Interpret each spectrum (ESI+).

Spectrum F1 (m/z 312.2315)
158.096 5 C11H12N+
172.075 2 C11H10NO+
173.083 3
173.119 8 C12H15N+•
186.091 20 C12H12NO+
187.095 3
200.106 15 C13H14NO+
201.114 50 C13H15NO+•
202.118 7
296.331 3
310.310 6
312.231 100 C21H30NO+ precursor
Call: C21H30NO+; most likely C21H29NO as [M+H]+. No structure assigned. Confidence 0.90. Elutes at 15.9 min.
Candidates for C21H29NO [M+H]+, with the chance of each: Seco-pseudopteroxazole, CC(C)=CCCC(C)C1CCC(C)c2c1cc(C)c1ncoc21: 0.10 | none of these: 0.90

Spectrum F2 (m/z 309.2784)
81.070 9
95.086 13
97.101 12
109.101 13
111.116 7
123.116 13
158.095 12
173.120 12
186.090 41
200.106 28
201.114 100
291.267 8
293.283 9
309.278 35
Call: Tentative composition C20H37O2+. Much of the strong signal is not assigned to this ion. Elutes at 15.9 min.

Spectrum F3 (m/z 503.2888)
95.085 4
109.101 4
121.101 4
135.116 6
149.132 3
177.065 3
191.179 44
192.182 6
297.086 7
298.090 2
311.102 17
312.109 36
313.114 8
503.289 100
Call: By mass alone: 149.132 C11H17+, 135.116 C10H15+, 109.101 C8H13+, 95.085 C7H11+. Elutes at 16.0 min.

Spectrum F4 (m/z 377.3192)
69.070 4 C5H9+
93.070 4 C7H9+
95.085 4 C7H11+
107.085 7 C8H11+
121.101 4 C9H13+
142.078 4
149.132 6 C11H17+
157.101 53 C12H13+
158.104 7
159.116 24 C12H15+
160.120 4
171.116 5 C13H15+
375.305 5
377.319 100 C28H41+ precursor
Call: Tentative composition C28H41+. Confidence 0.75. Elutes at 16.1 min.

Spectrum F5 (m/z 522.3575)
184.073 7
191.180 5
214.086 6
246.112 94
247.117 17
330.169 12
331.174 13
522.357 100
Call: Formula candidates: C26H53NO7P+ (score 0.23, explains 100%). Elutes at 16.2 min.

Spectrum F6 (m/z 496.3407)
95.085 4 C7H11+
135.116 5 C10H15+
191.179 100
192.065 50 C10H10NO3+
192.182 15
193.068 5
206.080 4 C11H12NO3+
382.237 19 C24H32NO3+
383.240 5
496.341 69 C31H46NO4+ precursor
Call: Tentative composition C31H46NO4+. Confidence 0.64. Elutes at 16.3 min.

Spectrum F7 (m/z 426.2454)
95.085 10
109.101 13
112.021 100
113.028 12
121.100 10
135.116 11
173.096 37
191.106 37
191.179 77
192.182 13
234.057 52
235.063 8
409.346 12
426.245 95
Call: By mass alone: 135.116 C10H15+, 109.101 C8H13+, 95.085 C7H11+. Elutes at 16.4 min.

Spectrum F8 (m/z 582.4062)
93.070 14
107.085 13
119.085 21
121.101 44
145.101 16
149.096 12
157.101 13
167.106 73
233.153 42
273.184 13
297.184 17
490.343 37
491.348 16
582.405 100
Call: By mass alone: 121.101 C9H13+, 119.085 C9H11+, 93.070 C7H9+. Elutes at 16.4 min.

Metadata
Sample origin: Smenospongia (sponge)
Study design: Marine sponges of many genera from several tropical locations were profiled by LC-MS/MS to study bromotyrosine alkaloids and their link to the microbiome. The design is observational, comparing sponge genera, with technical replicate injections per specimen.
Extract: dichloromethane-methanol (1:1)
Method: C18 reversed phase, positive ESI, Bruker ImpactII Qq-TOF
Material: frozen sponge tissue
Setting: Florida Keys
Title: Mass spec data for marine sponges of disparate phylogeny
Tags: Marine sponge, Natural products
